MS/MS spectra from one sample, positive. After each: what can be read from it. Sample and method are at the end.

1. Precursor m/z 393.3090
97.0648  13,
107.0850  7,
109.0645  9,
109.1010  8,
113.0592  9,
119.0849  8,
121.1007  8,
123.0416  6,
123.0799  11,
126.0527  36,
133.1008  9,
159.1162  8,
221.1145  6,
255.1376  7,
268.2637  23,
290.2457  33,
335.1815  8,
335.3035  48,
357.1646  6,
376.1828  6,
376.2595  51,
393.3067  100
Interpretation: Fragments with one fitting formula: 159.1162 C12H15+, 133.1008 C10H13+, 121.1007 C9H13+, 119.0849 C9H11+, 109.1010 C8H13+, 107.0850 C8H11+, 97.0648 C6H9O+. RT = 578 s

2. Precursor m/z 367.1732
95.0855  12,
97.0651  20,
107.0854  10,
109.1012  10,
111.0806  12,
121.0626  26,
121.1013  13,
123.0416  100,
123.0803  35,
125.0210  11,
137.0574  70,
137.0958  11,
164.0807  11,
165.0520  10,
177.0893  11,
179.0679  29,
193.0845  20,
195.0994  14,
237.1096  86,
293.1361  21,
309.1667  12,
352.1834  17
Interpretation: Best ion formula, uncertain: C17H28NaO7+. RT = 583 s.
Peaks:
  309.1667: C15H26NaO5+ (C2H2O2 lost)
  293.1361: C14H22NaO5+ (C3H6O2 lost)
  237.1096: C11H18NaO4+
  195.0994: C9H16NaO3+
  193.0845: C9H14NaO3+
  179.0679: C8H12NaO3+
  177.0893: C9H14NaO2+
  165.0520: C7H10NaO3+
  137.0958: C9H13O+
  137.0574: C6H10NaO2+
  125.0210: C4H6NaO3+
  123.0416: C5H8NaO2+
  121.1013: C9H13+
  121.0626: C6H10NaO+
  111.0806: C7H11O+
  109.1012: C8H13+
  107.0854: C8H11+
  97.0651: C6H9O+
  95.0855: C7H11+

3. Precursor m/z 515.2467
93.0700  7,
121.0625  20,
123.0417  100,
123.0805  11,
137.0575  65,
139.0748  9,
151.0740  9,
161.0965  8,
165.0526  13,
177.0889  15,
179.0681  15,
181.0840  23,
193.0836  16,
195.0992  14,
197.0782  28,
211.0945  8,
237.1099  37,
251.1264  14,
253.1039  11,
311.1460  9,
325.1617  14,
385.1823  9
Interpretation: Fragments with one fitting formula: 93.0700 C7H9+. Ranked ion formulas (unconfirmed): C23H40NaO11+ (score 0.15, explains 97%). RT = 586 s

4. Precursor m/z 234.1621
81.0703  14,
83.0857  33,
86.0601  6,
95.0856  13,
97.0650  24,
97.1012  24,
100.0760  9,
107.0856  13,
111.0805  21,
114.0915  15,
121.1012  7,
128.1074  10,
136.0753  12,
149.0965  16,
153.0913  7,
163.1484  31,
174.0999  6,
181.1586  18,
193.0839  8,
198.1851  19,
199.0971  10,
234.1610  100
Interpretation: [M+H]+ of C12H24ClNO; a weak lead is 12-chlorododecanamide, NC(=O)CCCCCCCCCCCCl or something close to it. RT = 590 s.
Chance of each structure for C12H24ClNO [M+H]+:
  12-chlorododecanamide, NC(=O)CCCCCCCCCCCCl 0.63
  none of these 0.37
Peaks:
  234.1610: C12H25ClNO+ precursor
  198.1851: C12H24NO+ (HCl lost)
  128.1074: C7H14NO+
  121.1012: C9H13+
  114.0915: C6H12NO+
  111.0805: C7H11O+
  107.0856: C8H11+
  100.0760: C5H10NO+
  97.1012: C7H13+
  97.0650: C6H9O+
  95.0856: C7H11+
  86.0601: C4H8NO+
  83.0857: C6H11+
  81.0703: C6H9+

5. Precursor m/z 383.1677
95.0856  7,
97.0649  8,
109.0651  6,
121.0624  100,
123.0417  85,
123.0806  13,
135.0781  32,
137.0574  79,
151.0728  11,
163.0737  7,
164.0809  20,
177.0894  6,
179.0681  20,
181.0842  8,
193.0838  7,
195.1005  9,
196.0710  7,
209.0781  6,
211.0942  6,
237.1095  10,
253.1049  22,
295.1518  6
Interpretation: C17H28NaO8+; most likely C17H28O8 as [M+Na]+. No structure assigned. RT = 587 s.
Peaks:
  295.1518: C14H24NaO5+ (C3H4O3 lost)
  253.1049: C11H18NaO5+
  237.1095: C11H18NaO4+
  211.0942: C9H16NaO4+
  209.0781: C9H14NaO4+
  193.0838: C9H14NaO3+
  181.0842: C8H14NaO3+
  179.0681: C8H12NaO3+
  177.0894: C9H14NaO2+
  163.0737: C8H12NaO2+
  151.0728: C7H12NaO2+
  137.0574: C6H10NaO2+
  135.0781: C7H12NaO+
  123.0417: C5H8NaO2+
  121.0624: C6H10NaO+
  109.0651: C7H9O+
  97.0649: C6H9O+
  95.0856: C7H11+

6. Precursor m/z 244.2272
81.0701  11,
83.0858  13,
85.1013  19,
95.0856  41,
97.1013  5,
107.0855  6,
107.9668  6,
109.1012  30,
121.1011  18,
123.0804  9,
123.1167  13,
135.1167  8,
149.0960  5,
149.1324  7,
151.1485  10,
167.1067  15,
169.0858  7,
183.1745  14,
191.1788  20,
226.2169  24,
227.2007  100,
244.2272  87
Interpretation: [M+H]+ of C14H29NO2; a weak lead is N-lauroylethanolamine, CCCCCCCCCCCC(=O)NCCO or something close to it. Class: Organonitrogen compounds. RT = 590 s.
Peaks:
  244.2272: C14H30NO2+ precursor
  227.2007: C14H27O2+ (NH3 lost)
  226.2169: C14H28NO+ (H2O lost)
  191.1788: C14H23+ (2 H2O + NH3 lost)
  183.1745: C12H23O+ (C2H7NO lost)
  151.1485: C11H19+ (C3H11NO2 lost)
  149.1324: C11H17+ (C3H13NO2 lost)
  123.1167: C9H15+
  121.1011: C9H13+
  109.1012: C8H13+
  107.0855: C8H11+
  97.1013: C7H13+
  95.0856: C7H11+
  85.1013: C6H13+
  83.0858: C6H11+
  81.0701: C6H9+

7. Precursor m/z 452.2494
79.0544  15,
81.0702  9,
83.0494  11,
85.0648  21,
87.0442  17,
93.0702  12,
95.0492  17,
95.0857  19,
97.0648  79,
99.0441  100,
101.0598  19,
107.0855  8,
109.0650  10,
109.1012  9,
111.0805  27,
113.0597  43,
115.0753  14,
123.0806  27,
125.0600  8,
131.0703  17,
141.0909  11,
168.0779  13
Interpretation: C20H38NO10+; most likely C20H34O10 as [M+NH4]+. No structure assigned. RT = 581 s.
Peaks:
  168.0779: C9H12O3+•
  141.0909: C8H13O2+
  131.0703: C6H11O3+
  125.0600: C7H9O2+
  115.0753: C6H11O2+
  113.0597: C6H9O2+
  111.0805: C7H11O+
  109.1012: C8H13+
  109.0650: C7H9O+
  107.0855: C8H11+
  101.0598: C5H9O2+
  99.0441: C5H7O2+
  97.0648: C6H9O+
  95.0857: C7H11+
  95.0492: C6H7O+
  93.0702: C7H9+
  87.0442: C4H7O2+
  85.0648: C5H9O+
  83.0494: C5H7O+
  81.0702: C6H9+
  79.0544: C6H7+

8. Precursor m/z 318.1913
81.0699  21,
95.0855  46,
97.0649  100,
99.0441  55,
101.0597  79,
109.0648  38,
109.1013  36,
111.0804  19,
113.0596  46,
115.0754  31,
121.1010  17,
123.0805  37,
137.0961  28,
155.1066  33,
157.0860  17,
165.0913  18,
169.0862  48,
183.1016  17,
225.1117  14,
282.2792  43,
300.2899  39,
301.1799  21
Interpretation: C15H28NO6+; most likely C15H24O6 as [M+NH4]+. No structure assigned. RT = 581 s.
Peaks:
  225.1117: C12H17O4+ (C3H11NO2 lost)
  183.1016: C10H15O3+
  169.0862: C9H13O3+
  165.0913: C10H13O2+
  157.0860: C8H13O3+
  155.1066: C9H15O2+
  137.0961: C9H13O+
  121.1010: C9H13+
  115.0754: C6H11O2+
  113.0596: C6H9O2+
  111.0804: C7H11O+
  109.1013: C8H13+
  109.0648: C7H9O+
  101.0597: C5H9O2+
  99.0441: C5H7O2+
  97.0649: C6H9O+
  95.0855: C7H11+
  81.0699: C6H9+

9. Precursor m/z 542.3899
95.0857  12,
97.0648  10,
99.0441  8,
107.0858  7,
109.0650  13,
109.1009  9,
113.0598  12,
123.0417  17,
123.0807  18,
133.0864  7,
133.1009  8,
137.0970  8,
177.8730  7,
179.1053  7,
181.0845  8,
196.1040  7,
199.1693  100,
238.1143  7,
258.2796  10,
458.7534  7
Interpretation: [M+NH4]+ of C26H52O10; best candidate, uncertain: CCCCCCCCCC(=O)OCCOCCOCCOCCOCCOCCOCCOCCO. RT = 606 s.
Chance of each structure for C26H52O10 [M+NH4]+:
  CCCCCCCCCC(=O)OCCOCCOCCOCCOCCOCCOCCOCCO 0.69
  none of these 0.31
Peaks:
  258.2796: C16H36NO+
  199.1693: C12H23O2+
  137.0970: C9H13O+
  133.1009: C10H13+
  133.0864: C6H13O3+
  113.0598: C6H9O2+
  109.1009: C8H13+
  109.0650: C7H9O+
  107.0858: C8H11+
  99.0441: C5H7O2+
  97.0648: C6H9O+
  95.0857: C7H11+

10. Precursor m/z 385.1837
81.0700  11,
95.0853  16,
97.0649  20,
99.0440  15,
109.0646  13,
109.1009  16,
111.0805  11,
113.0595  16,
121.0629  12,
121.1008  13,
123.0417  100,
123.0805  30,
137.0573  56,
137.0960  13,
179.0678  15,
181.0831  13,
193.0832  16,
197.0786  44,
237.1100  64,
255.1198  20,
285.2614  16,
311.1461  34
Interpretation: Best ion formula, uncertain: C17H30NaO8+. RT = 586 s.
Peaks:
  311.1461: C14H24NaO6+ (C3H6O2 lost)
  255.1198: C11H20NaO5+
  237.1100: C11H18NaO4+
  197.0786: C8H14NaO4+
  193.0832: C9H14NaO3+
  181.0831: C8H14NaO3+
  179.0678: C8H12NaO3+
  137.0960: C9H13O+
  137.0573: C6H10NaO2+
  123.0417: C5H8NaO2+
  121.1008: C9H13+
  121.0629: C6H10NaO+
  113.0595: C6H9O2+
  111.0805: C7H11O+
  109.1009: C8H13+
  109.0646: C7H9O+
  99.0440: C5H7O2+
  97.0649: C6H9O+
  95.0853: C7H11+
  81.0700: C6H9+

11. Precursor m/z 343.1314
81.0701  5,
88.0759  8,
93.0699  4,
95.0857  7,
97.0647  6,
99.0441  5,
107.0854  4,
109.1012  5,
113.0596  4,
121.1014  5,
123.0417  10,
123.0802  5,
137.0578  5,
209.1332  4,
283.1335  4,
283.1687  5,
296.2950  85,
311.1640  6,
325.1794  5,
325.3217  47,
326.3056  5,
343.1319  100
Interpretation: Fragments with one fitting formula: 121.1014 C9H13+, 109.1012 C8H13+, 107.0854 C8H11+, 99.0441 C5H7O2+, 97.0647 C6H9O+, 95.0857 C7H11+, 88.0759 C4H10NO+, 81.0701 C6H9+. RT = 595 s

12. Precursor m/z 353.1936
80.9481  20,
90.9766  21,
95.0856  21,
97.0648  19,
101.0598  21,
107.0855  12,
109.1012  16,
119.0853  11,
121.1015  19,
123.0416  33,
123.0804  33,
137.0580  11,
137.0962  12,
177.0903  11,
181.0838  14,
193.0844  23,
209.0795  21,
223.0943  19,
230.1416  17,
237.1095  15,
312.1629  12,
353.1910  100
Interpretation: Fragments with one fitting formula: 137.0962 C9H13O+, 121.1015 C9H13+, 119.0853 C9H11+, 109.1012 C8H13+, 107.0855 C8H11+, 101.0598 C5H9O2+, 97.0648 C6H9O+, 95.0856 C7H11+. RT = 584 s

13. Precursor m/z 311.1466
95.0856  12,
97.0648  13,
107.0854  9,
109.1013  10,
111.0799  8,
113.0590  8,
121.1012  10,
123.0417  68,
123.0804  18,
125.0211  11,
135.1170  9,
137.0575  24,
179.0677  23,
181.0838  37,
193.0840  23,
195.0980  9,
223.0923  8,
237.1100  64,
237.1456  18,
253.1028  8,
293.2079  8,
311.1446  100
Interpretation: Neutral losses: C2H2O3 to 237.1456. Fragments with one fitting formula: 135.1170 C10H15+, 121.1012 C9H13+, 109.1013 C8H13+, 107.0854 C8H11+, 97.0648 C6H9O+, 95.0856 C7H11+. Ranked ion formulas (unconfirmed): C14H24NaO6+ (score 0.11, explains 86%). RT = 605 s

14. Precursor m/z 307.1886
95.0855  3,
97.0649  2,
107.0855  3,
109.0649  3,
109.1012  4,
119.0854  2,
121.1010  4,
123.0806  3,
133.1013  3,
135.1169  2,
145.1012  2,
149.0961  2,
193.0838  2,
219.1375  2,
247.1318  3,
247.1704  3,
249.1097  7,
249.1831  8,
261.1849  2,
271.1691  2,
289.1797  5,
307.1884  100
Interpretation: C16H28NaO4+; most likely C16H28O4 as [M+Na]+. No structure assigned. This scan alone may not settle the call. RT = 586 s.
Peaks:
  307.1884: C16H28NaO4+ precursor
  249.1831: C14H26NaO2+ (C2H2O2 lost)
  249.1097: C12H18NaO4+ (C4H10 lost)
  247.1704: C16H23O2+ (H5NaO2 lost)
  219.1375: C14H19O2+ (C2H9NaO2 lost)
  193.0838: C9H14NaO3+
  149.0961: C10H13O+
  145.1012: C11H13+
  135.1169: C10H15+
  133.1013: C10H13+
  121.1010: C9H13+
  119.0854: C9H11+
  109.1012: C8H13+
  109.0649: C7H9O+
  107.0855: C8H11+
  97.0649: C6H9O+
  95.0855: C7H11+

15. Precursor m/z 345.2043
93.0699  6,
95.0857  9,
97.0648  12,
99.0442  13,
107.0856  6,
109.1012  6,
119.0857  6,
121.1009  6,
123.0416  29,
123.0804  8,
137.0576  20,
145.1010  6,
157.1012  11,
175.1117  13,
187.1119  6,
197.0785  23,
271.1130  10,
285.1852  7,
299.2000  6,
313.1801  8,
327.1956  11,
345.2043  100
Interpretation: C19H30NaO4+; most likely C19H30O4 as [M+Na]+. No structure assigned. Another ion of the same compound would help confirm this. RT = 590 s.
Peaks:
  345.2043: C19H30NaO4+ precursor
  285.1852: C19H25O2+ (H5NaO2 lost)
  197.0785: C8H14NaO4+
  187.1119: C13H15O+
  175.1117: C12H15O+
  157.1012: C12H13+
  145.1010: C11H13+
  137.0576: C6H10NaO2+
  123.0416: C5H8NaO2+
  121.1009: C9H13+
  119.0857: C9H11+
  109.1012: C8H13+
  107.0856: C8H11+
  99.0442: C5H7O2+
  97.0648: C6H9O+
  95.0857: C7H11+
  93.0699: C7H9+

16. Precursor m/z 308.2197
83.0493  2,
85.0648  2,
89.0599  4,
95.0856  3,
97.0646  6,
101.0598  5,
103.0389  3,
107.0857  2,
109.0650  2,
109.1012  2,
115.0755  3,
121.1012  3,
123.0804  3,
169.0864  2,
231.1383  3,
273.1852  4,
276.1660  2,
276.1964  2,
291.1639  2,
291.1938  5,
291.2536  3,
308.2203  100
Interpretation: [M+Na]+ of C16H31NO3; a weak lead is Gly-C14:0, CCCCCCCCCCCCCC(=O)NCC(=O)O or something close to it. RT = 600 s.
Chance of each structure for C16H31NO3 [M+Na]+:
  Gly-C14:0, CCCCCCCCCCCCCC(=O)NCC(=O)O 0.32
  4-(dodecylamino)-4-oxobutanoic acid, CCCCCCCCCCCCNC(=O)CCC(=O)O 0.04
  methyl 6-(nonylamino)-6-oxohexanoate, CCCCCCCCCNC(=O)CCCCC(=O)OC 0.04
  none of these 0.60
Peaks:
  308.2203: C16H31NNaO3+ precursor
  291.1938: C16H28NaO3+ (NH3 lost)
  169.0864: C9H13O3+
  121.1012: C9H13+
  115.0755: C6H11O2+
  109.1012: C8H13+
  109.0650: C7H9O+
  107.0857: C8H11+
  103.0389: C4H7O3+
  101.0598: C5H9O2+
  97.0646: C6H9O+
  95.0856: C7H11+
  85.0648: C5H9O+
  83.0493: C5H7O+

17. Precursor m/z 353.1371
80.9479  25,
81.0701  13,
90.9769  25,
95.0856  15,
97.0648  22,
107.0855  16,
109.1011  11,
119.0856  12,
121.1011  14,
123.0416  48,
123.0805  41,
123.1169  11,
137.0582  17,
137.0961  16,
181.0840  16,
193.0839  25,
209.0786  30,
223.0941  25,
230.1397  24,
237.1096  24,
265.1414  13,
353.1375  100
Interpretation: Fragments with one fitting formula: 137.0961 C9H13O+, 123.1169 C9H15+, 121.1011 C9H13+, 119.0856 C9H11+, 109.1011 C8H13+, 107.0855 C8H11+, 97.0648 C6H9O+, 95.0856 C7H11+, 81.0701 C6H9+. RT = 588 s

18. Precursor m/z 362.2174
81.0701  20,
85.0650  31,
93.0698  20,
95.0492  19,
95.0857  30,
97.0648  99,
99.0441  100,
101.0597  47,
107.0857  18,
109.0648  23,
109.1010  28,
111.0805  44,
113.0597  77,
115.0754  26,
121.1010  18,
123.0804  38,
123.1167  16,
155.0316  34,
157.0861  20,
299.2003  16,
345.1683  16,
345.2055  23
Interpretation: C17H32NO7+; most likely C17H28O7 as [M+NH4]+. No structure assigned. RT = 593 s.
Peaks:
  157.0861: C8H13O3+
  123.1167: C9H15+
  121.1010: C9H13+
  115.0754: C6H11O2+
  113.0597: C6H9O2+
  111.0805: C7H11O+
  109.1010: C8H13+
  109.0648: C7H9O+
  107.0857: C8H11+
  101.0597: C5H9O2+
  99.0441: C5H7O2+
  97.0648: C6H9O+
  95.0857: C7H11+
  95.0492: C6H7O+
  93.0698: C7H9+
  85.0650: C5H9O+
  81.0701: C6H9+

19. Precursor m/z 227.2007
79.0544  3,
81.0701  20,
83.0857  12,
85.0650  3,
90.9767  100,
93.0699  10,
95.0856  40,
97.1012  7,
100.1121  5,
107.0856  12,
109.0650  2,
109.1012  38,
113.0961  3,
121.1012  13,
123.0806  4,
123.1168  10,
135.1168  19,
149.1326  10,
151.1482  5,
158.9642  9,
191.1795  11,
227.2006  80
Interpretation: C14H27O2+; most likely C14H26O2 as [M+H]+. No structure assigned. RT = 599 s.
Peaks:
  227.2006: C14H27O2+ precursor
  191.1795: C14H23+ (2 H2O lost)
  151.1482: C11H19+ (C3H8O2 lost)
  149.1326: C11H17+ (C3H10O2 lost)
  123.1168: C9H15+
  121.1012: C9H13+
  109.1012: C8H13+
  107.0856: C8H11+
  97.1012: C7H13+
  95.0856: C7H11+
  93.0699: C7H9+
  83.0857: C6H11+
  81.0701: C6H9+

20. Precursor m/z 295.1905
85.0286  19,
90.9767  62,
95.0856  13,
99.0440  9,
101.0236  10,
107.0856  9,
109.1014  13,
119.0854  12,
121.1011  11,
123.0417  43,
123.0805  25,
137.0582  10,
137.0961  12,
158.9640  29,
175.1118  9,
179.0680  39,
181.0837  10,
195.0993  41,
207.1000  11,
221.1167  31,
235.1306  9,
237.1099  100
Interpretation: Best ion formula, uncertain: C17H27O4+. RT = 579 s

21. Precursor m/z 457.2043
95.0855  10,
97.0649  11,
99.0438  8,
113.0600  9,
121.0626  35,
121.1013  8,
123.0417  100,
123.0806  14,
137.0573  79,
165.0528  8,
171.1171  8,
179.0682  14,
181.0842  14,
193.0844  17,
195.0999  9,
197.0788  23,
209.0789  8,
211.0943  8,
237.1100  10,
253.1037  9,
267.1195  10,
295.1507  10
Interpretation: Fragments with one fitting formula: 171.1171 C13H15+, 121.1013 C9H13+, 113.0600 C6H9O2+, 97.0649 C6H9O+, 95.0855 C7H11+. Ranked ion formulas (unconfirmed): C20H34NaO10+ (score 0.35, explains 100%). RT = 596 s

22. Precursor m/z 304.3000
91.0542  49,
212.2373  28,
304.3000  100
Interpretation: [M]+ of C21H38N: Benzododecinium, CCCCCCCCCCCC[N+](C)(C)Cc1ccccc1, or an isomer much like it. RT = 605 s.
Chance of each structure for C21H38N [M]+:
  Benzododecinium, CCCCCCCCCCCC[N+](C)(C)Cc1ccccc1 0.97
  none of these 0.03
Peaks:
  304.3000: C21H38N+ precursor
  212.2373: C14H30N+ (C7H8 lost)
  91.0542: C7H7+

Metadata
Source given for the study: environmental samples
Instrument: Q Exactive
Preparation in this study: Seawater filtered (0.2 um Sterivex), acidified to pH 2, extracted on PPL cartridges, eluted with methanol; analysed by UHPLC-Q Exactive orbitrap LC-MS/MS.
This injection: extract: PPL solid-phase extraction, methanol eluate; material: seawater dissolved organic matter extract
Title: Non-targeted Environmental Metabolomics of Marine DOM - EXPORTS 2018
